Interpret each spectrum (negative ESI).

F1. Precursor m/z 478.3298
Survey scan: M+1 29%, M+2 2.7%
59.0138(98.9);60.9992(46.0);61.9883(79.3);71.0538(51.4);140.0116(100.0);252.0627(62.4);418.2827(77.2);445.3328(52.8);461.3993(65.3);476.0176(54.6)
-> The ion is C24H49NO6P-. This scan alone may not settle the call. RT = 4.3 min Collision energy 30.

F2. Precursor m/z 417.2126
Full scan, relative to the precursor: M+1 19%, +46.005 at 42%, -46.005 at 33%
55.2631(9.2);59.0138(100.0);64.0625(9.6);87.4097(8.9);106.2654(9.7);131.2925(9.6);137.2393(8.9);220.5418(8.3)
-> The ion is C20H33O9-. This scan alone may not settle the call. Estimated probability 0.95. RT = 4.3 min Collision energy 30.
Peak assignments: 59.0138: C2H3O2-

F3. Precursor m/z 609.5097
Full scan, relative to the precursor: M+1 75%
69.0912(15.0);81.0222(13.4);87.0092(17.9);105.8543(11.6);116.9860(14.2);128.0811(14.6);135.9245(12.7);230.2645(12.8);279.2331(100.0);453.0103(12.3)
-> Ion formula probably C37H69O6-. This scan alone may not settle the call. Estimated probability 0.75. RT = 4.3 min Collision energy 30.
Peak assignments: 279.2331: C18H31O2- | 87.0092: C3H3O3-

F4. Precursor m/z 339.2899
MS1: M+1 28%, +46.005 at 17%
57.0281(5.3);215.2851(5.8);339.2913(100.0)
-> Ion formula probably C21H39O3-. This scan alone may not settle the call. RT = 4.3 min Collision energy 30.

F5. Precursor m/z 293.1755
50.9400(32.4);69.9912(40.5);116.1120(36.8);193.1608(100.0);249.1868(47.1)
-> C17H25O4-; most likely C17H26O4 as [M-H]-. No structure assigned. Estimated probability 0.73. The spectrum may be mixed. RT = 4.3 min Collision energy 30.
Peak assignments: 249.1868: C16H25O2- | 193.1608: C13H21O-

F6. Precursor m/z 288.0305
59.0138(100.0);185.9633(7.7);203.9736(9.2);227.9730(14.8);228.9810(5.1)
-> Ranked ion formulas (unconfirmed): C11H12Cl2N3O2- (87% of fragment height). The first would be C11H13Cl2N3O2 as [M-H]-. Under C11H12Cl2N3O2-: fragment formulas: 227.9730 C8H4Cl2N3O-, 203.9736 C6H4Cl2N3O-, 185.9633 C6H2Cl2N3-, 59.0138 C2H3O2-. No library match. The spectrum may be mixed. RT = 4.3 min Collision energy 30.

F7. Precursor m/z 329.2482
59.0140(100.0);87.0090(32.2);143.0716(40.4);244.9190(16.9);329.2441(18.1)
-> Ion formula probably C22H33O2-. Estimated probability 0.64. The spectrum may be mixed. RT = 4.3 min Collision energy 30.
Peak assignments: 59.0140: C2H3O2-

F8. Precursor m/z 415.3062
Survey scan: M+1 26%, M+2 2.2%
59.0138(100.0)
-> The ion is C23H43O6-. Estimated probability 0.94. RT = 4.3 min Collision energy 30.
Peak assignments: 59.0138: C2H3O2-

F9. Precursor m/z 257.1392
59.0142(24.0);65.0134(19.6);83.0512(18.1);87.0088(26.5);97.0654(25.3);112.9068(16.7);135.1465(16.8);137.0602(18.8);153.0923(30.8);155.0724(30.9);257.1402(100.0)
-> The ion is C13H21O5-. Estimated probability 0.95. The spectrum may be mixed. RT = 4.3 min Collision energy 30.
Peak assignments: 257.1402: precursor | 153.0923: C9H13O2- | 137.0602: C8H9O2- | 97.0654: C6H9O- | 87.0088: C3H3O3- | 83.0512: C5H7O- | 59.0142: C2H3O2-

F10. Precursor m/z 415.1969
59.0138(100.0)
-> Ion formula probably C20H31O9-. Estimated probability 0.71. The spectrum may be mixed. RT = 4.3 min Collision energy 30.
Peak assignments: 59.0138: C2H3O2-

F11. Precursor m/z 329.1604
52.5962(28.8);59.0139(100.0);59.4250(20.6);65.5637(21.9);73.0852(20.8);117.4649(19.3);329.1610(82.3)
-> The ion is C16H25O7-. This scan alone may not settle the call. The spectrum may be mixed. RT = 4.3 min Collision energy 30.

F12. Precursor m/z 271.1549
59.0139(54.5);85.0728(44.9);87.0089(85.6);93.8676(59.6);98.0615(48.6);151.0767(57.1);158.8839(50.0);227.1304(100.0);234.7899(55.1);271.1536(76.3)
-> Ion formula probably C14H23O5-. This scan alone may not settle the call. The spectrum may be mixed. RT = 4.3 min Collision energy 30.

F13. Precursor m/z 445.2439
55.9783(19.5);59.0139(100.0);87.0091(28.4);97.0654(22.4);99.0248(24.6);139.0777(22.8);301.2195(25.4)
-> Ion formula probably C22H37O9-. This scan alone may not settle the call. Estimated probability 0.75. The spectrum may be mixed. RT = 4.3 min Collision energy 30.
Peak assignments: 97.0654: C6H9O- | 87.0091: C3H3O3- | 59.0139: C2H3O2-

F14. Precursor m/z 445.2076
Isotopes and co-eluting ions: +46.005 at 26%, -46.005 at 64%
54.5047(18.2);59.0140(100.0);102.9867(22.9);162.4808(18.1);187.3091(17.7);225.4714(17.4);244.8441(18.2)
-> The ion is C21H33O10-. Another ion of the same compound would help confirm this. Much of the strong signal is not assigned to this ion. RT = 4.3 min Collision energy 30.

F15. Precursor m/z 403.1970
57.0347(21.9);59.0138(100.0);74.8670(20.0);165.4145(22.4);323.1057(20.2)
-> Ion formula probably C19H31O9-. Estimated probability 0.85. The spectrum may be mixed. RT = 4.3 min Collision energy 30.
Peak assignments: 59.0138: C2H3O2- | 57.0347: C3H5O-

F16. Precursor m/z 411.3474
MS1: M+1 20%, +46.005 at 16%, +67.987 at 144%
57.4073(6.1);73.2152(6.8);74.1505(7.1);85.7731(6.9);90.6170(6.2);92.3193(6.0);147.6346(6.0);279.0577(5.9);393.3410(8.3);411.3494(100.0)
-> The ion is C25H47O4-. This scan alone may not settle the call. RT = 4.3 min Collision energy 30.

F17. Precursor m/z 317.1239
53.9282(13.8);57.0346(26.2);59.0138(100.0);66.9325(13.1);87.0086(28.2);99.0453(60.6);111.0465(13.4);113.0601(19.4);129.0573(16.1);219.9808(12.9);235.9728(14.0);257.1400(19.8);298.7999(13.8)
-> The ion is C14H21O8-. This scan alone may not settle the call. Estimated probability 0.93. The spectrum may be mixed. RT = 4.3 min Collision energy 30.
Peak assignments: 113.0601: C6H9O2- | 99.0453: C5H7O2- | 87.0086: C3H3O3- | 59.0138: C2H3O2- | 57.0346: C3H5O-

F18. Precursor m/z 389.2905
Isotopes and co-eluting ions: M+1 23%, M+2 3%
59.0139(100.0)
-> The ion is C21H41O6-. This scan alone may not settle the call. Estimated probability 0.95. RT = 4.3 min Collision energy 30.
Peak assignments: 59.0139: C2H3O2-

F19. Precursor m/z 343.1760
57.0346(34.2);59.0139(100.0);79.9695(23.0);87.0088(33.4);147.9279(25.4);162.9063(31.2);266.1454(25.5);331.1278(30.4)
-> Ion formula probably C17H27O7-. Estimated probability 0.65. The spectrum may be mixed. RT = 4.3 min Collision energy 30.
Peak assignments: 87.0088: C3H3O3- | 59.0139: C2H3O2- | 57.0346: C3H5O-

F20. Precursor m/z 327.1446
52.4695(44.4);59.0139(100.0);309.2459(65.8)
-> Ion formula probably C16H23O7-. This scan alone may not settle the call. The spectrum may be mixed. RT = 4.3 min Collision energy 30.

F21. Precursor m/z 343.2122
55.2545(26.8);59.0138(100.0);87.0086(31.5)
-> The ion is C18H31O6-. Estimated probability 0.98. The spectrum may be mixed. RT = 4.3 min Collision energy 30.
Peak assignments: 87.0086: C3H3O3- | 59.0138: C2H3O2-

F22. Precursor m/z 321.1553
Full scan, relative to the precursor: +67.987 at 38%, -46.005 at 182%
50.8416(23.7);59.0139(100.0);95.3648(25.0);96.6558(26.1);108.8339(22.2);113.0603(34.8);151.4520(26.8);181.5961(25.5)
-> The ion is C14H25O8-. This scan alone may not settle the call. Much of the strong signal is not assigned to this ion. RT = 4.3 min Collision energy 30.

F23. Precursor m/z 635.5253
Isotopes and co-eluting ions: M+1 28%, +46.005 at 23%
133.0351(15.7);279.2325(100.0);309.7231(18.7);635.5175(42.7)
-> Ion formula probably C39H71O6-. Estimated probability 0.74. RT = 4.3 min Collision energy 30.
Peak assignments: 279.2325: C18H31O2-

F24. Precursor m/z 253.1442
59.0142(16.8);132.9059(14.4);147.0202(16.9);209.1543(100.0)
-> C14H21O4-; most likely C14H22O4 as [M-H]-. No structure assigned. Estimated probability 0.85. The spectrum may be mixed. RT = 4.3 min Collision energy 30.
Ranked candidates for C14H22O4 [M-H]-: C=C1C(=O)OC(CCCCCCCC)C1C(=O)O: 0.26 | 4-methyl-2-octyl-5-oxo-2H-furan-3-carboxylic acid, CCCCCCCCC1OC(=O)C(C)=C1C(=O)O: 0.05 | other: 0.69
Peak assignments: 209.1543: C13H21O2- | 59.0142: C2H3O2-

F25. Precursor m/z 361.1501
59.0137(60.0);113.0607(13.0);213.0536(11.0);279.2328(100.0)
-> Ion formula probably C16H25O9-. This scan alone may not settle the call. Much of the strong signal is not assigned to this ion. The spectrum may be mixed. RT = 4.3 min Collision energy 30.

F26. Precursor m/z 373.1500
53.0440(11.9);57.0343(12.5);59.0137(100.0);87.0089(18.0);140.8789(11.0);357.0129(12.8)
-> Ion formula probably C17H25O9-. This scan alone may not settle the call. Estimated probability 0.86. The spectrum may be mixed. RT = 4.3 min Collision energy 30.
Peak assignments: 87.0089: C3H3O3- | 59.0137: C2H3O2- | 57.0343: C3H5O-

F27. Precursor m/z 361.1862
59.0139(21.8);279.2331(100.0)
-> The ion is C17H29O8-. This scan alone may not settle the call. Much of the strong signal is not assigned to this ion. The spectrum may be mixed. RT = 4.3 min Collision energy 30.

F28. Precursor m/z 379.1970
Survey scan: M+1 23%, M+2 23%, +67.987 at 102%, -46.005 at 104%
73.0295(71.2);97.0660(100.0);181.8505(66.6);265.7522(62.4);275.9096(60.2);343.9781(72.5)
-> Ion formula probably C17H31O9-. Much of the strong signal is not assigned to this ion. RT = 4.3 min Collision energy 30.

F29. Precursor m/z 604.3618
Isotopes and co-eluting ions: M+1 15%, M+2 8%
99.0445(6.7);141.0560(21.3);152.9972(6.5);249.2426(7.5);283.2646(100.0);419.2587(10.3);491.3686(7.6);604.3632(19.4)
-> Ion formula probably C30H55NO9P-. RT = 4.3 min Collision energy 30.
Peak assignments: 604.3632: precursor | 283.2646: C18H35O2- | 141.0560: C7H9O3- | 99.0445: C5H7O2-

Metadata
Instrument: Thermo Orbitrap ID-X Tribrid
Sample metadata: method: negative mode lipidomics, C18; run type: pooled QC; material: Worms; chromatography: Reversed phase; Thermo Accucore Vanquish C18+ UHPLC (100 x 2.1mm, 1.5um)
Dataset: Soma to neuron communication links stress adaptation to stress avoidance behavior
